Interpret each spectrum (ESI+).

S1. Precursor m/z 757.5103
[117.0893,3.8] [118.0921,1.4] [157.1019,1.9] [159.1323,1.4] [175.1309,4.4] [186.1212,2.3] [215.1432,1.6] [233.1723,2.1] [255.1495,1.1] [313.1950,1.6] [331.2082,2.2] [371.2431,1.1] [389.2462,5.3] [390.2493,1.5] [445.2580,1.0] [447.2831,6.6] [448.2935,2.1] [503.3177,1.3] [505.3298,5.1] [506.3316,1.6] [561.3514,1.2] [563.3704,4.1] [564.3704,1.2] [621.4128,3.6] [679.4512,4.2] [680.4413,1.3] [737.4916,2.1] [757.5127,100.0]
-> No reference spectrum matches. No formula scored well. By mass alone: 157.1019 C12H13+. Observed at 13.4 min.

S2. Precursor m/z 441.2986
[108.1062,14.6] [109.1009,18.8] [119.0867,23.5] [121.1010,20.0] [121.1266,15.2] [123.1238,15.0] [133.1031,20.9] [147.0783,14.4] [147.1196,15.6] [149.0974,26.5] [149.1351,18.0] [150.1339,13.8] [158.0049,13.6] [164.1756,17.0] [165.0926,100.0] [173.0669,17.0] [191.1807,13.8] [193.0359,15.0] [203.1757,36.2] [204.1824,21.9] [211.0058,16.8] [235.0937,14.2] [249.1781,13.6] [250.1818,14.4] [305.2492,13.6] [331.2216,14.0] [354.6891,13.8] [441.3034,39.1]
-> Tentative composition C26H42NaO4+. Much of the strong signal is not assigned to this ion. Observed at 11.7 min.

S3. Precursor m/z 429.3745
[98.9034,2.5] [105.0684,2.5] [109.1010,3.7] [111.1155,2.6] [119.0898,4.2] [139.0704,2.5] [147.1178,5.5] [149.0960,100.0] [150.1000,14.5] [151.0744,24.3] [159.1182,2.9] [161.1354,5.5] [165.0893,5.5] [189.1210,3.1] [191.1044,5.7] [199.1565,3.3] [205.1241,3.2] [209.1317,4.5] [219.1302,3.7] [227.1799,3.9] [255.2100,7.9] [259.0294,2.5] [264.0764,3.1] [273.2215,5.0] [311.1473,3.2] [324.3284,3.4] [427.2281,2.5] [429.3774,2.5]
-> Tentative composition C29H49O2+. (p = 0.80). Observed at 10.2 min.
Assigned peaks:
  147.1178: C11H15+
  149.0960: C10H13O+
  151.0744: C9H11O2+
  209.1317: C16H17+
  255.2100: C19H27+
  273.2215: C19H29O+
  429.3774: C29H49O2+ (precursor)

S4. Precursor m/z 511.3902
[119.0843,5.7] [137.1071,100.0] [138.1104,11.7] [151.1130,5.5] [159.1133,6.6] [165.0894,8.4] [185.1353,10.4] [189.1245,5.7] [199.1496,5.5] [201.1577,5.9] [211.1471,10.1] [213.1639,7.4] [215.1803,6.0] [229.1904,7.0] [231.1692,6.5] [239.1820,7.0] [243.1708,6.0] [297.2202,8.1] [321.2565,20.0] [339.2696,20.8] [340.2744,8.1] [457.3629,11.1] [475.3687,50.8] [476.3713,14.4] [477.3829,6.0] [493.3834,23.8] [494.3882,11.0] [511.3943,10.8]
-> Tentatively CC(CCC(=O)NCCNc1ccccc1)C1CCC2C3CCC4CC(O)CCC4(C)C3CC(O)C12C or a related isomer (C32H50N2O3, [M+H]+). Likely class: Steroids and steroid derivatives. (p = 0.51). Observed at 8.2 min.
Assigned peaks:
  137.1071: C8H13N2+
  159.1133: C7H15N2O2+
  189.1245: C8H17N2O3+
  211.1471: C16H19+
  213.1639: C16H21+
  215.1803: C16H23+
  229.1904: C12H25N2O2+
  231.1692: C11H23N2O3+
  243.1708: C12H23N2O3+
  297.2202: C21H29O+
  321.2565: C24H33+
  339.2696: C24H35O+
  475.3687: C32H47N2O+ (2 H2O lost)
  511.3943: C32H51N2O3+ (precursor)

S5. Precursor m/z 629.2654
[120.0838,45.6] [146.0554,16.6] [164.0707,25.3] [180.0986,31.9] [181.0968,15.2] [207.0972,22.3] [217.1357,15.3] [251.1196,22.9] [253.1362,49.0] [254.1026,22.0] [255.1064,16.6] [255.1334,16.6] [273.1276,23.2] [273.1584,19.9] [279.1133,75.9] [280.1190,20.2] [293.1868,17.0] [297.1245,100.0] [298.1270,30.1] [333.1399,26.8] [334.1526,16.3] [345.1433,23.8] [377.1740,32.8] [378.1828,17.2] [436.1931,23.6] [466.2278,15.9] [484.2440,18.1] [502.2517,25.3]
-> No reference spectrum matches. Formula candidates: C31H41N4O8S+, score 0.15. Observed at 7.2 min.

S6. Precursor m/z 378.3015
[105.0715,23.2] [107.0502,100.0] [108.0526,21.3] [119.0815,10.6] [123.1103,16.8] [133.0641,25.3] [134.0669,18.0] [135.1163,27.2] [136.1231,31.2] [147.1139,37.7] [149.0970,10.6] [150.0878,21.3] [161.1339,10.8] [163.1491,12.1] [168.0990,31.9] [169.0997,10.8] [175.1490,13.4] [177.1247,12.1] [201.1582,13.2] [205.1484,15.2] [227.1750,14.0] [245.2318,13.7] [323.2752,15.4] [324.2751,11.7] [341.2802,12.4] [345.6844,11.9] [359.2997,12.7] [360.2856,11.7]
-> Tentative composition C23H40NO3+. Much of the strong signal is not assigned to this ion. Observed at 9.8 min.

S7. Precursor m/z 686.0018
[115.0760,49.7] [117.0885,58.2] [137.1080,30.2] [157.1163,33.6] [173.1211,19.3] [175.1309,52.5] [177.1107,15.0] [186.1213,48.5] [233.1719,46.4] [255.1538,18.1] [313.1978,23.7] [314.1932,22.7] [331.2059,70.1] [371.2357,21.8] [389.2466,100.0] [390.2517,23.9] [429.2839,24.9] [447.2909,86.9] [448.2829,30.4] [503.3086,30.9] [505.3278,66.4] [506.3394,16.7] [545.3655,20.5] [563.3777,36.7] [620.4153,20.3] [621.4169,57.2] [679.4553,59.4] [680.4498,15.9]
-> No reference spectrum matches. No formula scored well. By mass alone: 137.1080 C8H13N2+, 115.0760 C6H11O2+. Observed at 12.9 min.

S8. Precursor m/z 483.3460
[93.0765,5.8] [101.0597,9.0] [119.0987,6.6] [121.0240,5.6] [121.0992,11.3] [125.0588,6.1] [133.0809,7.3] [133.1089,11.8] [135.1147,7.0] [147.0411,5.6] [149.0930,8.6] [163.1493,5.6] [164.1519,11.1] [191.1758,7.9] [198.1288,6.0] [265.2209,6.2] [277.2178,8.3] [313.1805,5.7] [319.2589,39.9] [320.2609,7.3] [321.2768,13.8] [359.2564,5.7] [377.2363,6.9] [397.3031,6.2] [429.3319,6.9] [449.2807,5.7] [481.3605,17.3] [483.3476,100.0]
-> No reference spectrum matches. No formula scored well. Observed at 11.0 min.

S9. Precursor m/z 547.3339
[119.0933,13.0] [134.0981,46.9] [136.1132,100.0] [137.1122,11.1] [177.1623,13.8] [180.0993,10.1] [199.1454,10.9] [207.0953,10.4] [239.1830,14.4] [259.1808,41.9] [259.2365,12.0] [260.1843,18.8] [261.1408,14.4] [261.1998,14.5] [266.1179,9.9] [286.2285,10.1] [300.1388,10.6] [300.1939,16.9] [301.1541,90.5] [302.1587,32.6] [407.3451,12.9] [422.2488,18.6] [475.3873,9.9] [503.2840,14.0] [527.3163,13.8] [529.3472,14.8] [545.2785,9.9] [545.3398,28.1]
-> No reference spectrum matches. No formula scored well. By mass alone: 136.1132 C9H14N+. Observed at 8.6 min.

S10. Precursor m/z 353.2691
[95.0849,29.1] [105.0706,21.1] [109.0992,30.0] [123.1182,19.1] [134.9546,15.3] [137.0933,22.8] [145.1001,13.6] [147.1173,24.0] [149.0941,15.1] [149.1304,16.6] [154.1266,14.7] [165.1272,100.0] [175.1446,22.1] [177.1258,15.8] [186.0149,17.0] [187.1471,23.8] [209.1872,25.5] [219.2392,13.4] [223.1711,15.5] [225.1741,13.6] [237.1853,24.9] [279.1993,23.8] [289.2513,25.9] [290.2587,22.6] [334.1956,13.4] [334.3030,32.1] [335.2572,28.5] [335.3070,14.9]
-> Composition C21H37O4+; not identified further. Much of the strong signal is not assigned to this ion. Observed at 10.1 min.

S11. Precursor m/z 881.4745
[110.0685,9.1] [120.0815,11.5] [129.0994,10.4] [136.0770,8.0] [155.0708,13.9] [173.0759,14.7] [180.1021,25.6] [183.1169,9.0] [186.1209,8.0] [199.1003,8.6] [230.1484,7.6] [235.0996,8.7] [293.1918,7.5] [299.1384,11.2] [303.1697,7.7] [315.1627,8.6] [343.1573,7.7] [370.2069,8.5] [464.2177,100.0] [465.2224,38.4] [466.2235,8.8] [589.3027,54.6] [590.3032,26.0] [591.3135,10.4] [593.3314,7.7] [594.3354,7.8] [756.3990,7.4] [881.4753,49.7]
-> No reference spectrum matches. No formula scored well. By mass alone: 155.0708 C8H11O3+, 120.0815 C8H10N+. Observed at 7.2 min.

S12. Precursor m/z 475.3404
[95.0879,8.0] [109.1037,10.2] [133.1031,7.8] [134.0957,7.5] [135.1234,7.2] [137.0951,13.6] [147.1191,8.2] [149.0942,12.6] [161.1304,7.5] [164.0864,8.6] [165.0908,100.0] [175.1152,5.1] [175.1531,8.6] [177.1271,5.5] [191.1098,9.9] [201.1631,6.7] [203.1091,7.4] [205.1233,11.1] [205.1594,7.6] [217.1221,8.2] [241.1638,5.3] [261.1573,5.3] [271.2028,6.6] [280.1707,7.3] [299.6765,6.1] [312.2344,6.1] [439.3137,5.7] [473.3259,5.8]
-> Tentative composition C29H47O5+. (p = 0.77). Observed at 9.4 min.
Assigned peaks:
  137.0951: C9H13O+
  165.0908: C10H13O2+
  177.1271: C12H17O+
  201.1631: C15H21+
  205.1233: C13H17O2+
  205.1594: C14H21O+
  217.1221: C14H17O2+

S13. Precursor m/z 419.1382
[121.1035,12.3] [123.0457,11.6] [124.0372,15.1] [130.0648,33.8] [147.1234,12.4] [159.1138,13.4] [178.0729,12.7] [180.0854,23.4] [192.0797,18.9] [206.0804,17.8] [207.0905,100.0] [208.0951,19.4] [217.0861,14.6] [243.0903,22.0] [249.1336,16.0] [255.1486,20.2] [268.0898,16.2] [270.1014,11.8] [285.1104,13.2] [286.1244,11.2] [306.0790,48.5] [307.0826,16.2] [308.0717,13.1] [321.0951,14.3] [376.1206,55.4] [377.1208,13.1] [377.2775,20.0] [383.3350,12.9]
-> Composition C22H20ClN6O+; not identified further. Observed at 7.2 min.

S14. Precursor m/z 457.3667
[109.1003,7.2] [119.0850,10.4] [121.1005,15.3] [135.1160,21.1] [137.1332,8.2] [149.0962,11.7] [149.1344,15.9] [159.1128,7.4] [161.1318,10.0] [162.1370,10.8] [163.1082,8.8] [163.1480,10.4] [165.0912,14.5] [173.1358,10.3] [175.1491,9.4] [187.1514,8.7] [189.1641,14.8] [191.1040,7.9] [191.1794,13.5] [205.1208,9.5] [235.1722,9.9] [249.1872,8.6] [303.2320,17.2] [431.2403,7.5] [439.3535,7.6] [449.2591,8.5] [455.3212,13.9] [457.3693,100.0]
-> Composition C30H49O3+; not identified further. Observed at 10.2 min.

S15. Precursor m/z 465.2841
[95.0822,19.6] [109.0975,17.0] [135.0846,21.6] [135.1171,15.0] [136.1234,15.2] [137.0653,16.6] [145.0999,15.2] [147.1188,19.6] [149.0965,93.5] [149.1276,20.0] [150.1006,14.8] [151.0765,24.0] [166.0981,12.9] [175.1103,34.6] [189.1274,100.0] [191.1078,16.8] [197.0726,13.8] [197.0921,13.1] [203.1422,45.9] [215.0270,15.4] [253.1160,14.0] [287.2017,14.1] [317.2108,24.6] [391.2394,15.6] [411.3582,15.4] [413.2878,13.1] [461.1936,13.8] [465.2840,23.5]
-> Tentative composition C26H41O7+. Observed at 9.3 min.

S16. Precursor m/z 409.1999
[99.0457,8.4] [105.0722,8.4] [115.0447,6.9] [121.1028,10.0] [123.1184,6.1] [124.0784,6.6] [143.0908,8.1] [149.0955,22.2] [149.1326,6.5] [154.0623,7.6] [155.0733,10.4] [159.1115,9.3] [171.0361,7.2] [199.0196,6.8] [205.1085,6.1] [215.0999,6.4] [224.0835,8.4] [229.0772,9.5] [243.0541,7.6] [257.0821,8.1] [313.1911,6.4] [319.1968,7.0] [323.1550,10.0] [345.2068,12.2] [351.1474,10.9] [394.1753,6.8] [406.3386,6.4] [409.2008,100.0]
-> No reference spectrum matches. No formula scored well. By mass alone: 149.1326 C11H17+. Observed at 9.8 min.

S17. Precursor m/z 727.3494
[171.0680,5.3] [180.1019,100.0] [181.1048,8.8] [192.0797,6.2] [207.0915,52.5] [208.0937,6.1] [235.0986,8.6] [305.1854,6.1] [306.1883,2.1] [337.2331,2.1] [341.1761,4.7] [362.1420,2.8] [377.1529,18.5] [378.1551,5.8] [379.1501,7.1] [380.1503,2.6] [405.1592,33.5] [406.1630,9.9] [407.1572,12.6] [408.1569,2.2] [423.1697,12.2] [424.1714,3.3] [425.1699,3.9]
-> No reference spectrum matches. Formula candidates: C44H47N4O6+, score 0.12. Observed at 8.0 min.

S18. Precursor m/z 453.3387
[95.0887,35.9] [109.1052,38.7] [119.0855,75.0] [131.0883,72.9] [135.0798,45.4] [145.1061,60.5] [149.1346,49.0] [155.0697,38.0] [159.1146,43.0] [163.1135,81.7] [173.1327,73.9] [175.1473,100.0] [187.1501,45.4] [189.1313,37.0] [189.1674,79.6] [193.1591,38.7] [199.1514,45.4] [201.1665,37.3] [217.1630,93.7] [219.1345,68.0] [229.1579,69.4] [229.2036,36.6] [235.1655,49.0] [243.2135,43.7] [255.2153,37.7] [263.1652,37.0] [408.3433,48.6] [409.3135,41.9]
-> Tentative composition C30H45O3+. Much of the strong signal is not assigned to this ion. Observed at 10.0 min.

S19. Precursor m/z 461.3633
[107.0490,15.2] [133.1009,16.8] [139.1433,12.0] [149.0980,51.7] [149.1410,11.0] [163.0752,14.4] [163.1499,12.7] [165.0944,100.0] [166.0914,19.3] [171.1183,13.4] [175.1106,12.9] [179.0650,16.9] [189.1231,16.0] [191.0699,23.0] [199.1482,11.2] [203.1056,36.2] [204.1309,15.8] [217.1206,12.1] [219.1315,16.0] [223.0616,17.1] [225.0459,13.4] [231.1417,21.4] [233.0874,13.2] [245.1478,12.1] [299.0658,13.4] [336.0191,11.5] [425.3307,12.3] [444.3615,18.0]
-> Tentative composition C29H49O4+. Much of the strong signal is not assigned to this ion. Observed at 11.4 min.

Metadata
Organism or sample type: Homo sapiens
Mass spectrometer: maXis
Study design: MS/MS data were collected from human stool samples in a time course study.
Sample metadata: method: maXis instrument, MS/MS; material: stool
Study: Human Stool Study from Human Stool
